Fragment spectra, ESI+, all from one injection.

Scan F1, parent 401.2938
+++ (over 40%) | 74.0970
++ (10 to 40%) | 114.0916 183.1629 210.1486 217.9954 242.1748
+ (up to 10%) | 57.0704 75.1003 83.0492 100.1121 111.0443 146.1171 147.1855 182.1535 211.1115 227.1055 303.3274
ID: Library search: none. No confident formula. Low-mass fragments fit 114.0916 C6H12NO+, 100.1121 C6H14N+, 74.0970 C4H12N+, 57.0704 C4H9+. Eluted at 342 s.

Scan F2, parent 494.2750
+++ (over 40%) | 74.0970 [C4H12N+]
++ (10 to 40%) | 57.0706 [C4H9+]
+ (up to 10%) | 200.9967 303.3185 353.8434 455.7899
ID: Best ion formula, uncertain: C26H40NO8+. This scan alone may not settle the call. Eluted at 343 s.

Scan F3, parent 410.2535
+++ (over 40%) | 74.0970 [C4H12N+]
++ (10 to 40%) | 57.0705 [C4H9+]
+ (up to 10%) | 63.0909 93.8582 125.9756 215.0288 297.1482 357.9132
ID: Best ion formula, uncertain: C22H36NO6+. Eluted at 346 s.

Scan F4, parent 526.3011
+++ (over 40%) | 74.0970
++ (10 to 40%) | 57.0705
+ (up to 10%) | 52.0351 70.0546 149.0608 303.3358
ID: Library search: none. Ranked ion formulas (unconfirmed): C27H44NO9+ (50% of fragment height). Low-mass fragments fit 74.0970 C4H12N+. Eluted at 348 s.

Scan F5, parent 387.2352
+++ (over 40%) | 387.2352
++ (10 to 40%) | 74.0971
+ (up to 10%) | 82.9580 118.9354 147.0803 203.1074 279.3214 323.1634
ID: Composition C18H36NaO7+; not identified further. This ion alone may not settle the call. Eluted at 335 s.

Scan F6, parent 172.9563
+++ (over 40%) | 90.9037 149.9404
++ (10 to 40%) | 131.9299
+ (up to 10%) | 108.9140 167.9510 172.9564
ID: Reads as inorganic or metal-containing ion. Eluted at 342 s.

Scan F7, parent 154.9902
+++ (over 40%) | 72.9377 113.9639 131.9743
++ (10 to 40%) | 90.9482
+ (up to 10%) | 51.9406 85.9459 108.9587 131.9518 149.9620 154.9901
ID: Reads as inorganic or metal-containing ion. Eluted at 335 s.

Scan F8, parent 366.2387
+++ (over 40%) | 74.0970 [C4H12N+]
++ (10 to 40%) | 191.0704 [C11H11O3+ (C8H21N3O lost)]
+ (up to 10%) | 57.0707 [C4H9+] 105.0339 [C7H5O+] 249.2111 276.1235 303.3448
ID: Best ion formula, uncertain: C19H32N3O4+. This ion alone may not settle the call. Eluted at 339 s.

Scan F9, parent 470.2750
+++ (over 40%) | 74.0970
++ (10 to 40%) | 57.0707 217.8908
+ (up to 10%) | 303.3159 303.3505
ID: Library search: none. Ranked ion formulas (unconfirmed): C24H40NO8+ (39% of fragment height). Low-mass fragments fit 74.0970 C4H12N+. Eluted at 355 s.

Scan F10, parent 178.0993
+++ (over 40%) | 55.0549 [C4H7+ (C4H10ClNO lost)] 83.0860 [C6H11+ (C2H6ClNO lost)] 97.1016 [C7H13+ (CH4ClNO lost)] 178.0993 [C8H17ClNO+ precursor]
++ (10 to 40%) | 57.0706 [C4H9+ (C4H8ClNO lost)] 69.0705 [C5H9+ (C3H8ClNO lost)] 86.0606 [C4H8NO+ (C4H9Cl lost)] 100.0761 [C5H10NO+ (C3H7Cl lost)] 100.1124 [C6H14N+ (C2H3ClO lost)] 107.0858 125.0962 142.1227 [C8H16NO+ (HCl lost)]
+ (up to 10%) | 55.0185 [C3H3O+ (C5H14ClN lost)] 58.0658 60.0450 67.0549 [C5H7+ (C3H10ClNO lost)] 69.0341 [C4H5O+ (C4H12ClN lost)] 72.0450 [C3H6NO+ (C5H11Cl lost)] 74.0607 79.0548 [C6H7+ (C2H10ClNO lost)] 81.0704 [C6H9+ (C2H8ClNO lost)] 83.0498 [C5H7O+ (C3H10ClN lost)] 84.0814 88.0762 [C4H10NO+ (C4H7Cl lost)] 124.1122
ID: C8H17ClNO+; most likely C8H16ClNO as [M+H]+. No structure assigned. Eluted at 349 s.
Ranked candidates for C8H16ClNO [M+H]+: 8-chlorooctanamide, NC(=O)CCCCCCCCl, p=0.34; 3-chlorooctanamide, CCCCCC(Cl)CC(N)=O, p=0.06; other, p=0.60

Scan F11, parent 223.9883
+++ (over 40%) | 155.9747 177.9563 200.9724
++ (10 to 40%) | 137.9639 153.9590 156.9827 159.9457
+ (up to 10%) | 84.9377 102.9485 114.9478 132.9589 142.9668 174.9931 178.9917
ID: Reads as inorganic or metal-containing ion. Eluted at 332 s.

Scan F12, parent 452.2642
+++ (over 40%) | 74.0970 [C4H12N+]
++ (10 to 40%) | 57.0706 [C4H9+] 217.8862
ID: Best ion formula, uncertain: C24H38NO7+. Eluted at 350 s.

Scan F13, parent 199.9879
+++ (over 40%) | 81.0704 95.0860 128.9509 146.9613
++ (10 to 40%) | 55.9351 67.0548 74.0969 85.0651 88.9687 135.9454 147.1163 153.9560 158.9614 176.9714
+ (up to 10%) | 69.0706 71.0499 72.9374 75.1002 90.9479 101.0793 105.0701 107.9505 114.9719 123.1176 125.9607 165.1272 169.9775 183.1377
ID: Probably not a sample metabolite as such: iron adduct ion, FeC5H8N2O3+. Eluted at 341 s.

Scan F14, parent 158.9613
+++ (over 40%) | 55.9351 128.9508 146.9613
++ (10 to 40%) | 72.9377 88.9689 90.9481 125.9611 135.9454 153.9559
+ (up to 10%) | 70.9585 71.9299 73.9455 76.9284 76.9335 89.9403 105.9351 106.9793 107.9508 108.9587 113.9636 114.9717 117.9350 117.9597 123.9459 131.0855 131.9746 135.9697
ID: Reads as inorganic or metal-containing ion. Eluted at 345 s.

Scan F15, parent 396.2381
+++ (over 40%) | 74.0970 [C4H12N+]
++ (10 to 40%) | 57.0706 [C4H9+]
+ (up to 10%) | 262.1107 303.3091 303.3430 331.0222
ID: Best ion formula, uncertain: C21H34NO6+. Eluted at 335 s.

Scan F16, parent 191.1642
+++ (over 40%) | 59.0498 [C3H7O+ (C7H16O2 lost)] 167.9770
++ (10 to 40%) | 57.0706 [C4H9+ (C6H14O3 lost)] 116.9663 139.9823
+ (up to 10%) | 73.0286 98.9556 103.0386 105.0694 107.9061 109.9037 117.0546 117.0698 121.0650 121.1009 131.0858 133.1013 135.0809 135.1168 144.9610 145.1011 149.9402 154.9691 163.1113 167.9508 168.9397 173.0957 173.1326
ID: C10H23O3+; most likely C10H22O3 as [M+H]+. No structure assigned. Eluted at 358 s.

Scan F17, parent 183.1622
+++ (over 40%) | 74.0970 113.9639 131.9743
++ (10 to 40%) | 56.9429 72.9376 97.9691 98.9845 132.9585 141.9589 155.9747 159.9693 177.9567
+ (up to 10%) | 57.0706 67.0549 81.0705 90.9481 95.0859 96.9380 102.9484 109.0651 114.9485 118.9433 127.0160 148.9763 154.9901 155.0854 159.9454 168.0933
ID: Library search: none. No confident formula. Low-mass fragments fit 74.0970 C4H12N+. Eluted at 330 s.

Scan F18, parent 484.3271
+++ (over 40%) | 74.0970 [C4H12N+] 88.0762 [C4H10NO+] 174.1125 [C8H16NO3+]
++ (10 to 40%) | 98.0969 [C6H12N+] 116.0710 [C5H10NO2+] 132.1020 [C6H14NO2+] 156.1018 [C8H14NO2+]
+ (up to 10%) | 57.0707 [C4H9+] 58.0658 [C3H8N+] 59.0499 73.0528 84.0813 [C5H10N+] 87.0447 [C4H7O2+] 100.0764 [C5H10NO+] 101.0835 114.0916 [C6H12NO+] 115.0992 217.7767 217.8038 303.3497 484.3262 [C26H46NO7+ precursor]
ID: Best ion formula, uncertain: C26H46NO7+. Class: Organooxygen compounds. Eluted at 360 s.

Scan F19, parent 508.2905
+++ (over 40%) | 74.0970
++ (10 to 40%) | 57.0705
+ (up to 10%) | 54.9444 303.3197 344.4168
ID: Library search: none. Ranked ion formulas (unconfirmed): C27H42NO8+ (55% of fragment height). Low-mass fragments fit 74.0970 C4H12N+. Eluted at 347 s.

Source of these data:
Source given for the study: environmental samples
Acquired on: Q Exactive
Study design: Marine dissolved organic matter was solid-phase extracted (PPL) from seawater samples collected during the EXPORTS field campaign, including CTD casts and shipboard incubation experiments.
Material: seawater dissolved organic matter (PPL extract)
Setting: shipboard incubation experiment
Method: LC-MS/MS positive mode, Q Exactive
Project: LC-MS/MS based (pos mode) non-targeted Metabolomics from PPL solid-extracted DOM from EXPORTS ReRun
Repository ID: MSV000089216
